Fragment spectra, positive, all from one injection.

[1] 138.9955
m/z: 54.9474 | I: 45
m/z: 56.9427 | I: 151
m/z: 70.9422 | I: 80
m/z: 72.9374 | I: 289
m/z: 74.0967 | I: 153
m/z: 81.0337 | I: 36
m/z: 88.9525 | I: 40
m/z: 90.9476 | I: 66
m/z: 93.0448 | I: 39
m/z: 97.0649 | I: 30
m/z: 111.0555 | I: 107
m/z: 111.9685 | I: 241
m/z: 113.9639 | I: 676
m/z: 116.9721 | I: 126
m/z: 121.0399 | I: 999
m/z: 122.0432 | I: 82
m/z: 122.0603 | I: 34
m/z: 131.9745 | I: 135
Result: Likely inorganic or metal-containing ion. Confidence 0.80. Retention time: 306 s.

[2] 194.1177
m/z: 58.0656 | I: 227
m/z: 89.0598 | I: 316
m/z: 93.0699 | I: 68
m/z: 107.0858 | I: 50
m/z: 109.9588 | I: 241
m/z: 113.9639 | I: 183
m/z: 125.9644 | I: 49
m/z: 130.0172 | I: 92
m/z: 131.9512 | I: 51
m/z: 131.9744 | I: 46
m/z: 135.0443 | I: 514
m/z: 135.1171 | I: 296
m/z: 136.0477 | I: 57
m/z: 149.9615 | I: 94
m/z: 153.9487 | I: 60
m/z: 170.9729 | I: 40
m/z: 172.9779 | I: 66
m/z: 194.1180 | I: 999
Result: Best ion formula, uncertain: C11H16NO2+. Confidence 0.52. Retention time: 306 s.
Chance of each structure: (4-carboxyphenyl)methyl-trimethylazanium, C[N+](C)(C)Cc1ccc(C(=O)O)cc1 as [M]+, p=25%; 1,3-Benzodioxolylbutanamine, CCC(N)Cc1ccc2c(c1)OCO2 as [M+H]+, p=8%; something else, p=67%
Annotated peaks: 58.0656 C3H8N+; 93.0699 C7H9+; 107.0858 C8H11+; 135.0443 C8H7O2+; 135.1171 C10H15+; 194.1180 C11H16NO2+ (precursor)

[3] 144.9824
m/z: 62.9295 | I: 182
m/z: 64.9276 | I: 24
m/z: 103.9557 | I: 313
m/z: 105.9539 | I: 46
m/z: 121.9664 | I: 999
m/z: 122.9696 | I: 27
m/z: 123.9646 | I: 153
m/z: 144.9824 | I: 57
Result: Likely inorganic or metal-containing ion. Confidence 0.80. Retention time: 306 s.

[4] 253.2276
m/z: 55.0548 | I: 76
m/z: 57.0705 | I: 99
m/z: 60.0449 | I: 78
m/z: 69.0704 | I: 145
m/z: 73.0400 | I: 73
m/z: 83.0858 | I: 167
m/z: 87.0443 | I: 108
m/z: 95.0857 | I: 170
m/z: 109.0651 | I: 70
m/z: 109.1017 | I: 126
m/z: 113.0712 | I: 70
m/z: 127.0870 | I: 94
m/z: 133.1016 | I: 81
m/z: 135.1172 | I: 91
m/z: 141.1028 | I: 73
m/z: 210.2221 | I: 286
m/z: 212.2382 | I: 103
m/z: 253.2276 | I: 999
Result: Best ion formula, uncertain: C15H29N2O+. A better scan would help confirm this. Confidence 0.86. Retention time: 309 s.
Annotated peaks: 55.0548 C4H7+; 57.0705 C4H9+; 60.0449 C2H6NO+; 69.0704 C5H9+; 73.0400 C2H5N2O+; 83.0858 C6H11+; 95.0857 C7H11+; 109.0651 C7H9O+; 109.1017 C8H13+; 113.0712 C5H9N2O+; 127.0870 C6H11N2O+; 133.1016 C10H13+; 135.1172 C10H15+; 141.1028 C7H13N2O+; 210.2221 C14H28N+; 253.2276 C15H29N2O+ (precursor)

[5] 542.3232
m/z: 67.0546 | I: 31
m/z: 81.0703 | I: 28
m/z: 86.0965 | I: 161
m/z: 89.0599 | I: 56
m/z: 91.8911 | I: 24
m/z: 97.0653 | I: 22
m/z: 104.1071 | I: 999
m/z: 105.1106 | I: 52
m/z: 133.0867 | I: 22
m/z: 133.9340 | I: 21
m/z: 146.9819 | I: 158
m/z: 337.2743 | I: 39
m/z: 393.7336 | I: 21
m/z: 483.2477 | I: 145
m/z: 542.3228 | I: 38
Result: Likely formula C26H50NO7P ([M+Na]+, ion C26H50NNaO7P+). Confidence 0.95. Retention time: 310 s.
Annotated peaks: 86.0965 C5H12N+; 104.1071 C5H14NO+; 146.9819 C2H5NaO4P+; 483.2477 C23H41NaO7P+; 542.3228 C26H50NNaO7P+ (precursor)

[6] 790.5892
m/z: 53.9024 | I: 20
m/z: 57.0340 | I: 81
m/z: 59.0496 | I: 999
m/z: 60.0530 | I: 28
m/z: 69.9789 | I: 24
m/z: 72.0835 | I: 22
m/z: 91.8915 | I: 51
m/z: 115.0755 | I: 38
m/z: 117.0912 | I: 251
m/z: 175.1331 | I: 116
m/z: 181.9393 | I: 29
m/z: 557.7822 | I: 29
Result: [M+NH4]+ of C39H80O14, probably CC(O)COC(C)COC(C)COC(C)COC(C)COC(C)COC(C)COC(C)COC(C)COC(C)COC(C)COC(C)COC(C)CO. Confidence 0.76. Retention time: 311 s.
Chance of each structure for C39H80O14 [M+NH4]+: CC(O)COC(C)COC(C)COC(C)COC(C)COC(C)COC(C)COC(C)COC(C)COC(C)COC(C)COC(C)COC(C)CO, p=76%; something else, p=24%
Annotated peaks: 57.0340 C3H5O+; 59.0496 C3H7O+; 117.0912 C6H13O2+; 175.1331 C9H19O3+

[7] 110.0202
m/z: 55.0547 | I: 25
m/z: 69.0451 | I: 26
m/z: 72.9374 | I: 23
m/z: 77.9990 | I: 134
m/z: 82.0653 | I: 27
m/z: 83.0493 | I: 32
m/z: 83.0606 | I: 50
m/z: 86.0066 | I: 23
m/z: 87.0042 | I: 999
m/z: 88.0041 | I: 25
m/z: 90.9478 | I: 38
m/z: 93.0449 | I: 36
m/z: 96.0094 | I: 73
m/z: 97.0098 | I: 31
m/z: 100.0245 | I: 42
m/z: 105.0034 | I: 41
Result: Likely magnesium adduct ion: MgC2H4N3O+. A better scan would help confirm this. Confidence 0.89. Retention time: 311 s.

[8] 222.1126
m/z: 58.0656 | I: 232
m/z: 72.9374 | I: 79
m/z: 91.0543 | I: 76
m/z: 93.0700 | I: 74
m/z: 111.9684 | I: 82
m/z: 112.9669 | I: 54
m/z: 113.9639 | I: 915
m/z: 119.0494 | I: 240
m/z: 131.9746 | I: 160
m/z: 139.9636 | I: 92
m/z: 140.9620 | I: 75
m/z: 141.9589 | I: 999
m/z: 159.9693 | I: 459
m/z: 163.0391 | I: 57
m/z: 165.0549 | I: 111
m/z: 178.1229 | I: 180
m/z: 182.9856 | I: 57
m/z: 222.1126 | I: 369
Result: Best ion formula, uncertain: C12H16NO3+. Some main peaks are unassigned, so the spectrum may be mixed. Retention time: 312 s.

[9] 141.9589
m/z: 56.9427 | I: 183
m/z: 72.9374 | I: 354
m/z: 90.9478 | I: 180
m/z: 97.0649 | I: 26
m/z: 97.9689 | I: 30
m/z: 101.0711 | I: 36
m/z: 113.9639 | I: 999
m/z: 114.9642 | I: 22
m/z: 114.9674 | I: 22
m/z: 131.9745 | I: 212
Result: Likely inorganic or metal-containing ion. Confidence 0.80. Retention time: 314 s.

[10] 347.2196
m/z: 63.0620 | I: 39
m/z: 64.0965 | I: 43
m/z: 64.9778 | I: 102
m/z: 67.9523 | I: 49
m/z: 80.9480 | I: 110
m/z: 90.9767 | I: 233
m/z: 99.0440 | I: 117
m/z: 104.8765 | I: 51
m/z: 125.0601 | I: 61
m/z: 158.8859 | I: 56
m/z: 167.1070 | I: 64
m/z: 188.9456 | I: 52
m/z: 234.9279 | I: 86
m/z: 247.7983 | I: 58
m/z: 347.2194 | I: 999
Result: Best ion formula, uncertain: C19H32NaO4+. Another ion of the same compound would help confirm this. Retention time: 317 s.

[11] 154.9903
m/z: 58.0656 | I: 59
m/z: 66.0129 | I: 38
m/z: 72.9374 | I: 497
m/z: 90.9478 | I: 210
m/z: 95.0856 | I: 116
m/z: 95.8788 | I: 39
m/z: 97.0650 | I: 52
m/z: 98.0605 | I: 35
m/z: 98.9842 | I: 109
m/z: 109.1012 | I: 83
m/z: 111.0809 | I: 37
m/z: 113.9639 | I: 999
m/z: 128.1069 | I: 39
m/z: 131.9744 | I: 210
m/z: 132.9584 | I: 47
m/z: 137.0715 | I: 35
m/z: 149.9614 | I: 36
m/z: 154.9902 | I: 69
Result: Likely inorganic or metal-containing ion. Confidence 0.80. Retention time: 318 s.

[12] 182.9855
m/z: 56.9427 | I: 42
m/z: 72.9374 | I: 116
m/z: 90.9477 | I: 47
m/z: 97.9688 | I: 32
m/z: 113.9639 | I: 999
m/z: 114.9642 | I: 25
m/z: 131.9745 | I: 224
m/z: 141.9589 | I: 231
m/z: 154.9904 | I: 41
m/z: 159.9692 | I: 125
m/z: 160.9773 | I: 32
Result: Likely inorganic or metal-containing ion. Confidence 0.80. Retention time: 318 s.

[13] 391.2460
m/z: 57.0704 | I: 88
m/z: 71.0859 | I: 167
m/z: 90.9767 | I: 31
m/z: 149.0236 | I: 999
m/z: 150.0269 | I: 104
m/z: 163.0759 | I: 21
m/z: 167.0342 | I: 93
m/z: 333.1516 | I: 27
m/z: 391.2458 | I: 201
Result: Best ion formula, uncertain: C21H36NaO5+. Another ion of the same compound would help confirm this. Confidence 0.58. Retention time: 318 s.
Annotated peaks: 57.0704 C4H9+; 71.0859 C5H11+; 149.0236 C8H5O3+; 167.0342 C8H7O4+; 391.2458 C21H36NaO5+ (precursor)

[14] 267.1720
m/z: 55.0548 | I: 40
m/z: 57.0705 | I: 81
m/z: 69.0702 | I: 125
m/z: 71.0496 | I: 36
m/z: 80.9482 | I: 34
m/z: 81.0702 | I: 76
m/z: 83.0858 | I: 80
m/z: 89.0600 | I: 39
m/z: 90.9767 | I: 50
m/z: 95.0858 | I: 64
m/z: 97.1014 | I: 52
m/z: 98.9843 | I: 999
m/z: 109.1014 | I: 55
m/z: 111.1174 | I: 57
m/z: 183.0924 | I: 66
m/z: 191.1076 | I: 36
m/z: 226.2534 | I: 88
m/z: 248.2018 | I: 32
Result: Likely formula C12H27O4P ([M+H]+, ion C12H28O4P+). Confidence 0.81. Retention time: 319 s.
Chance of each structure for C12H27O4P [M+H]+: Tributyl phosphate, CCCCOP(=O)(OCCCC)OCCCC, p=25%; Triisobutyl phosphate, CC(C)COP(=O)(OCC(C)C)OCC(C)C, p=5%; CCCCOP(=O)(CCC(C)O)OCCCC (in silico), p=4%; something else, p=66%
Annotated peaks: 55.0548 C4H7+; 57.0705 C4H9+; 69.0702 C5H9+; 81.0702 C6H9+; 83.0858 C6H11+; 95.0858 C7H11+; 97.1014 C7H13+; 98.9843 H4O4P+; 109.1014 C8H13+; 111.1174 C8H15+

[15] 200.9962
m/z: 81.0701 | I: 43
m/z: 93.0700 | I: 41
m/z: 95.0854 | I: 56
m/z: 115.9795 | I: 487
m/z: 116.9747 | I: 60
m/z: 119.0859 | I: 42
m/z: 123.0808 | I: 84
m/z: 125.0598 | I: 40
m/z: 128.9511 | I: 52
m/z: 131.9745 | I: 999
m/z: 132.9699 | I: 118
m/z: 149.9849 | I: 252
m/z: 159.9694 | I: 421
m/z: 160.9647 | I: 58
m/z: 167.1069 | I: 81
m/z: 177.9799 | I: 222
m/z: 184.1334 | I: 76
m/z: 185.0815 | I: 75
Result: Likely inorganic or metal-containing ion. Confidence 0.80. Retention time: 319 s.

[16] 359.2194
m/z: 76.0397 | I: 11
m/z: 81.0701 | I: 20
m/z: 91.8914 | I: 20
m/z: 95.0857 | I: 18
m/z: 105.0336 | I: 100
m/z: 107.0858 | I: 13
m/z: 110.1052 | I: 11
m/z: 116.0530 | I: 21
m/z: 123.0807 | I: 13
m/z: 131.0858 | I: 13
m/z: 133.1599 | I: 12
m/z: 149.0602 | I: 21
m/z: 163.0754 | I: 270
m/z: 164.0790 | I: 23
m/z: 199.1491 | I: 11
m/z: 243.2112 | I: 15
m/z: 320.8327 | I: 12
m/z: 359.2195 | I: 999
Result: Best ion formula, uncertain: C20H32NaO4+. Confidence 0.81. Retention time: 320 s.
Annotated peaks: 81.0701 C6H9+; 95.0857 C7H11+; 105.0336 C7H5O+; 107.0858 C8H11+; 123.0807 C8H11O+; 131.0858 C10H11+; 149.0602 C9H9O2+; 163.0754 C10H11O2+; 199.1491 C15H19+; 243.2112 C18H27+; 359.2195 C20H32NaO4+ (precursor)

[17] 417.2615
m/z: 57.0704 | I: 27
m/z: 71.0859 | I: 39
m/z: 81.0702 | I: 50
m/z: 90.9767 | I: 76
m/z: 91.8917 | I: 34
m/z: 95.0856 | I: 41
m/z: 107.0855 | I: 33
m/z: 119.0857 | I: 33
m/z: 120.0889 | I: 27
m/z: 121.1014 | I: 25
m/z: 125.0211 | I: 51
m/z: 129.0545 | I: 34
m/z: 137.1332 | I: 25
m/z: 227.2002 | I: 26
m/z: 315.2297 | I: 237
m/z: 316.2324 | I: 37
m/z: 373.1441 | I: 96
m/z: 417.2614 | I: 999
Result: Best ion formula, uncertain: C23H38NaO5+. Confidence 0.73. Retention time: 320 s.
Annotated peaks: 57.0704 C4H9+; 71.0859 C5H11+; 81.0702 C6H9+; 95.0856 C7H11+; 107.0855 C8H11+; 119.0857 C9H11+; 121.1014 C9H13+; 125.0211 C4H6NaO3+; 129.0545 C6H9O3+; 137.1332 C10H17+; 227.2002 C14H27O2+; 315.2297 C19H32NaO2+; 417.2614 C23H38NaO5+ (precursor)

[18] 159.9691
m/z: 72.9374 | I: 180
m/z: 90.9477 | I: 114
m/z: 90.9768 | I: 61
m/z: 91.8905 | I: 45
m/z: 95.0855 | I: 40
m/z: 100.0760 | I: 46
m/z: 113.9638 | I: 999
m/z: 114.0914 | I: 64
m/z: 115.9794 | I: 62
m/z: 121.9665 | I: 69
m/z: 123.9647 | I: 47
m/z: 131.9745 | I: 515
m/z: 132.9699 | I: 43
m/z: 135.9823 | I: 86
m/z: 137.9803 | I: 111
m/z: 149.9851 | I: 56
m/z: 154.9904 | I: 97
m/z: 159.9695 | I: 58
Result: Likely inorganic or metal-containing ion. Confidence 0.80. Retention time: 321 s.

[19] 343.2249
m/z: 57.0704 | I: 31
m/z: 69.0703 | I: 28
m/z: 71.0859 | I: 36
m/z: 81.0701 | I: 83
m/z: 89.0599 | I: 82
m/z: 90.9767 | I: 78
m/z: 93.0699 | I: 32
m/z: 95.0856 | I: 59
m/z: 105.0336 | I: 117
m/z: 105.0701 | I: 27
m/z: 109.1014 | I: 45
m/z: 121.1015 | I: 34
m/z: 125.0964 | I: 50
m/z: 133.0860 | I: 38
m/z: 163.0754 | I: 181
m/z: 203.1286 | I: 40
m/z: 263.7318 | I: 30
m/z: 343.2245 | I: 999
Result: Best ion formula, uncertain: C20H32NaO3+. Confidence 0.63. Retention time: 322 s.
Annotated peaks: 57.0704 C4H9+; 69.0703 C5H9+; 71.0859 C5H11+; 81.0701 C6H9+; 93.0699 C7H9+; 95.0856 C7H11+; 105.0336 C7H5O+; 105.0701 C8H9+; 109.1014 C8H13+; 121.1015 C9H13+; 125.0964 C8H13O+; 163.0754 C10H11O2+; 343.2245 C20H32NaO3+ (precursor)

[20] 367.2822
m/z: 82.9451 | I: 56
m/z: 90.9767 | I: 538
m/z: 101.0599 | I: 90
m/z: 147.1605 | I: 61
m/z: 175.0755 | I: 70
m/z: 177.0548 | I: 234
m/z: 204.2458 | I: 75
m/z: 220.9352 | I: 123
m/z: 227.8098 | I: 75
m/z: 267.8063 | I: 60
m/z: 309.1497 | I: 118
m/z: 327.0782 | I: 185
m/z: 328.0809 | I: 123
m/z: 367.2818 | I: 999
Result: Fragments with one fitting formula: 147.1605 C6H19N4+, 101.0599 C5H9O2+. Retention time: 323 s.

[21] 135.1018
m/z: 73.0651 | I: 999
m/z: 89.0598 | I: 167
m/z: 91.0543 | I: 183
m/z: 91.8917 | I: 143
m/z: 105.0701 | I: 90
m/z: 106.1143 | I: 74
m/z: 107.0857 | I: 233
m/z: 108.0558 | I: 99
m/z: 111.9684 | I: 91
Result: [M+H]+ of C6H14O3, probably 2-(2-Ethoxyethoxy)ethanol, CCOCCOCCO. Confidence 0.80. Retention time: 324 s.
Chance of each structure for C6H14O3 [M+H]+: 2-(2-Ethoxyethoxy)ethanol, CCOCCOCCO, p=80%; something else, p=20%
Annotated peaks: 73.0651 C4H9O+ (*CCOCC); 89.0598 C4H9O2+

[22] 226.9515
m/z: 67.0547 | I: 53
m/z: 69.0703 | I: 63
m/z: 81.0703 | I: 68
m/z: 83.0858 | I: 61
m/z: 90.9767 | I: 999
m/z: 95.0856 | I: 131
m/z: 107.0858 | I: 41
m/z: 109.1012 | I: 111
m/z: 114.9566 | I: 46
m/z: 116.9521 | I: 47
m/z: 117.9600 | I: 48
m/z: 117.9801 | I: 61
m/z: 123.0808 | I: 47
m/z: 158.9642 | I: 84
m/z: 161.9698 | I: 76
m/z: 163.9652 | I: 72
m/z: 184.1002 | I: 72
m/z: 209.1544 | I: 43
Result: Likely salt cluster ion: C3HO4F3Na3+. A better scan would help confirm this. Confidence 0.93. Retention time: 326 s.

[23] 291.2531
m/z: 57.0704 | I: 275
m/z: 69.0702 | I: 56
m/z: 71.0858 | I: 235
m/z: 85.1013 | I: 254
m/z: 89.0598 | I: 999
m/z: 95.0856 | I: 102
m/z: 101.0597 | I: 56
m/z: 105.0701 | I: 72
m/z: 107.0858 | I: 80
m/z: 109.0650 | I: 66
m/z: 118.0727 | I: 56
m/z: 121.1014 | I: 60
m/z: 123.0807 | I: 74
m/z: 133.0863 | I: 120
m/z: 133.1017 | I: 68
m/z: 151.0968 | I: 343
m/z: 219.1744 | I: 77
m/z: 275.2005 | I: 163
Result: [M+H]+ of C16H34O4; a weak lead is 2-[2-(2-decoxyethoxy)ethoxy]ethanol, CCCCCCCCCCOCCOCCOCCO or something close to it. Confidence 0.51. Retention time: 326 s.
Chance of each structure for C16H34O4 [M+H]+: 2-[2-(2-decoxyethoxy)ethoxy]ethanol, CCCCCCCCCCOCCOCCOCCO, p=43%; something else, p=57%
Annotated peaks: 57.0704 C4H9+; 69.0702 C5H9+; 71.0858 C5H11+; 85.1013 C6H13+; 95.0856 C7H11+; 101.0597 C5H9O2+; 105.0701 C8H9+; 107.0858 C8H11+; 109.0650 C7H9O+; 121.1014 C9H13+; 123.0807 C8H11O+; 133.1017 C10H13+; 151.0968 C6H15O4+

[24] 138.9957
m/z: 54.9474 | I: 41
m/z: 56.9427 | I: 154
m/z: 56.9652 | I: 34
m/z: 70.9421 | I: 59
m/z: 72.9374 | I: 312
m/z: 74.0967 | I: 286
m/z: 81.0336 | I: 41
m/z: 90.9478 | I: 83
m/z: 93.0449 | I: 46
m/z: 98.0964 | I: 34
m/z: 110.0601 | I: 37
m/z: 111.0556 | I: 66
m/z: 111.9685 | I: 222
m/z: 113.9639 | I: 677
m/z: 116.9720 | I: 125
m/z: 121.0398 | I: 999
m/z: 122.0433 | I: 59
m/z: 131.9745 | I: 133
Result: Likely inorganic or metal-containing ion. Confidence 0.80. Retention time: 327 s.

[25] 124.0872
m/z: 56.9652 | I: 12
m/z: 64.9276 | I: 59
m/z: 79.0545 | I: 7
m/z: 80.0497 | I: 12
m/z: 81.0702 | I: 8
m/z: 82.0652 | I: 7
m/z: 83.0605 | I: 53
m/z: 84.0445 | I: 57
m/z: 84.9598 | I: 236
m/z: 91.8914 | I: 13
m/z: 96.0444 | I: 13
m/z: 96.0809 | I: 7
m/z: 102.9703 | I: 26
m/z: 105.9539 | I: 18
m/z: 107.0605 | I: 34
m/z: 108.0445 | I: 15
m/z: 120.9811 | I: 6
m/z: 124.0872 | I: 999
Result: Best ion formula, uncertain: C6H10N3+. Possibly formed in the source. Retention time: 327 s.

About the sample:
Species: Homo sapiens
MS platform: Q Exactive
Study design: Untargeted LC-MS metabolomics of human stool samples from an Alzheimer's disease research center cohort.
Material: stool
Dataset: U19 Stanford ADRC Samples
Keywords: metabolomics, stool samples
